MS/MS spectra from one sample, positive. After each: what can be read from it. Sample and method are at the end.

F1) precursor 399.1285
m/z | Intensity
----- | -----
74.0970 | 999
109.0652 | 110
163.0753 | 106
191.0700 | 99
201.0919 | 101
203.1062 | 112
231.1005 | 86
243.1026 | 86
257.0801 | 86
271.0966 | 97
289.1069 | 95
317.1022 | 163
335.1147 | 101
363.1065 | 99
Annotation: Ion formula probably C18H23O10+. Some main peaks are unassigned, so the spectrum may be mixed. It comes off at 2.8 min.

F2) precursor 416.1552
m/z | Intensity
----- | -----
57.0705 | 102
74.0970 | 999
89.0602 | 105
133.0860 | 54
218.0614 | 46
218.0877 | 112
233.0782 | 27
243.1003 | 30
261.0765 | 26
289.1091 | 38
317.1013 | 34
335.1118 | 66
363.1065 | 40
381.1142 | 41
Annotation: Ion formula probably C18H26NO10+. This scan alone may not settle the call. It comes off at 2.8 min.
Peak assignments: 57.0705 C4H9+; 89.0602 C4H9O2+; 133.0860 C6H13O3+; 218.0614 C15H8NO+

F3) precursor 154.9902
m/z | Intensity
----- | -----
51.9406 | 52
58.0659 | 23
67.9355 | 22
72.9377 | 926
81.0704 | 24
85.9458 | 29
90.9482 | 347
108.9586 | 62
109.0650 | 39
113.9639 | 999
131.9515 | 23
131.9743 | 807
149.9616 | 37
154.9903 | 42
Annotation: Reads as inorganic or metal-containing ion. It comes off at 2.8 min.

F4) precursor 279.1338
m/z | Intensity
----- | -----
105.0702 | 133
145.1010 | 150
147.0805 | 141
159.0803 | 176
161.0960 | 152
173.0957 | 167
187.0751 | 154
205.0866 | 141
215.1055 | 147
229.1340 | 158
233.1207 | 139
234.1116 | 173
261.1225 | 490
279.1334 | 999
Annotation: Likely formula C14H18N2O4 ([M+H]+, ion C14H19N2O4+). This scan alone may not settle the call. It comes off at 2.8 min.
Peak assignments: 105.0702 C8H9+; 145.1010 C11H13+; 147.0805 C10H11O+; 159.0803 C11H11O+; 161.0960 C11H13O+; 173.0957 C12H13O+; 187.0751 C12H11O2+ loss of C2H8N2O2; 205.0866 C12H13O3+ loss of C2H6N2O; 279.1334 C14H19N2O4+ precursor

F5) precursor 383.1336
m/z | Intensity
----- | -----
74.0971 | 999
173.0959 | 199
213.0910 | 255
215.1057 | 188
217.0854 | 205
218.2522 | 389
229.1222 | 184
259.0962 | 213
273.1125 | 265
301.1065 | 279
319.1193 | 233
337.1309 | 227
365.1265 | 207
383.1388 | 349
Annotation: Likely formula C18H22O9 ([M+H]+, ion C18H23O9+). It comes off at 2.9 min.
Peak assignments: 173.0959 C12H13O+; 213.0910 C14H13O2+; 229.1222 C15H17O2+; 259.0962 C15H15O4+; 273.1125 C16H17O4+; 319.1193 C17H19O6+ loss of CH2O2 + H2O; 383.1388 C18H23O9+ precursor

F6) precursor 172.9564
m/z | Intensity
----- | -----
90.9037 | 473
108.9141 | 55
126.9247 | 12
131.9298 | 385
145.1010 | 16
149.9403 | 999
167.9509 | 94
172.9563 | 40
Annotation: Reads as inorganic or metal-containing ion. It comes off at 2.9 min.

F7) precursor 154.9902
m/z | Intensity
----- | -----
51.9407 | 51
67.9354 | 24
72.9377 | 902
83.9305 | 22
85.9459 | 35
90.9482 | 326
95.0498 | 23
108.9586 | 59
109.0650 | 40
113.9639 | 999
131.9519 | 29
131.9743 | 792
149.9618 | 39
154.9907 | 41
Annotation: Reads as inorganic or metal-containing ion. It comes off at 2.9 min.

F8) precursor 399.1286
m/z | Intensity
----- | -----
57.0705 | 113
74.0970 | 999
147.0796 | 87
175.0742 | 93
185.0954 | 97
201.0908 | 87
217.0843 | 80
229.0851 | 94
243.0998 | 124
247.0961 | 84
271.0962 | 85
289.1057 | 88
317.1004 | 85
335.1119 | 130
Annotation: Composition C18H23O10+; not identified further. This scan alone may not settle the call. Some main peaks are unassigned, so the spectrum may be mixed. It comes off at 2.9 min.

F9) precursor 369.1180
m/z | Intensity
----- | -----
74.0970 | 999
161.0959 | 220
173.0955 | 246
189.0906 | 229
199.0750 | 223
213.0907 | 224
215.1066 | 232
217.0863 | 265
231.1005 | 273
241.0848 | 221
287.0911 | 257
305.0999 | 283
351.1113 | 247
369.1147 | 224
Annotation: Ion formula probably C17H21O9+. This scan alone may not settle the call. It comes off at 3.0 min.

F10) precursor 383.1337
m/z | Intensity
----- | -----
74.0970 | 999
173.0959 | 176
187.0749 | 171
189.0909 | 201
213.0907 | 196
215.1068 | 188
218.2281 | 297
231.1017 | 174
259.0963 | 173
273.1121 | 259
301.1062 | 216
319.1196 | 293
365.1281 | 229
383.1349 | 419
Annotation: Likely formula C18H22O9 ([M+H]+, ion C18H23O9+). It comes off at 3.0 min.
Peak assignments: 173.0959 C12H13O+; 187.0749 C12H11O2+; 189.0909 C12H13O2+; 213.0907 C14H13O2+; 215.1068 C14H15O2+; 231.1017 C14H15O3+; 259.0963 C15H15O4+; 273.1121 C16H17O4+; 383.1349 C18H23O9+ precursor

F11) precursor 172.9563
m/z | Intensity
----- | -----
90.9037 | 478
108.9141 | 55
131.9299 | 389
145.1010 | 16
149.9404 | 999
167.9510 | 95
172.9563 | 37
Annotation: Reads as inorganic or metal-containing ion. It comes off at 3.0 min.

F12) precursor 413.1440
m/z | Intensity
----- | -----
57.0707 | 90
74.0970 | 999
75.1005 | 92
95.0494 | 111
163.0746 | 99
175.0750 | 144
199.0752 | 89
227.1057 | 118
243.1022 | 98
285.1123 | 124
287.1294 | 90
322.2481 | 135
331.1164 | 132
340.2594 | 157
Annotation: Ion formula probably C19H25O10+. Some main peaks are unassigned, so the spectrum may be mixed. It comes off at 3.0 min.

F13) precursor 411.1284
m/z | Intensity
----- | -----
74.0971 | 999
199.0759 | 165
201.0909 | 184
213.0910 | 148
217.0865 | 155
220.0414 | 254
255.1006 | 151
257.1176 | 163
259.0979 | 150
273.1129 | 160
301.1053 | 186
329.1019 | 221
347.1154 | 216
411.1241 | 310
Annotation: Likely formula C19H22O10 ([M+H]+, ion C19H23O10+). This scan alone may not settle the call. It comes off at 3.0 min.
Peak assignments: 199.0759 C13H11O2+; 201.0909 C13H13O2+; 213.0910 C14H13O2+; 217.0865 C13H13O3+; 257.1176 C16H17O3+; 259.0979 C15H15O4+; 273.1129 C16H17O4+; 329.1019 C18H17O6+ loss of CH6O4

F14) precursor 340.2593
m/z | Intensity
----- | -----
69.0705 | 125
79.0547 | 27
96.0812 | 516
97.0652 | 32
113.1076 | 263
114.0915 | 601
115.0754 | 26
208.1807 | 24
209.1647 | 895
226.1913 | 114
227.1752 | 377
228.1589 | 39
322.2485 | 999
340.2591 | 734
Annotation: Composition C18H34N3O3+; not identified further. Class: Lactams. It comes off at 3.1 min.
Peak assignments: 69.0705 C5H9+; 96.0812 C6H10N+; 113.1076 C6H13N2+; 114.0915 C6H12NO+; 209.1647 C12H21N2O+; 226.1913 C12H24N3O+; 227.1752 C12H23N2O2+; 340.2591 C18H34N3O3+ precursor

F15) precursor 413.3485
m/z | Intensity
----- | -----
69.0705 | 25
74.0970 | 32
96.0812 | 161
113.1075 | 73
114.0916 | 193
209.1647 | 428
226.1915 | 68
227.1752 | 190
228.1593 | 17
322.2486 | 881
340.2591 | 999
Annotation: Small ions: 114.0916 C6H12NO+, 113.1075 C6H13N2+, 96.0812 C6H10N+. It comes off at 3.1 min.

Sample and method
Source given for the study: environmental samples
Acquired on: Q Exactive
Sample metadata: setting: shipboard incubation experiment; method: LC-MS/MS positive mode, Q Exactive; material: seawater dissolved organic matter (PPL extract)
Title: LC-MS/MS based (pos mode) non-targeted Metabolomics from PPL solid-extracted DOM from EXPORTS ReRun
Keywords: dom, EXPORTS, Marine Metabolomics
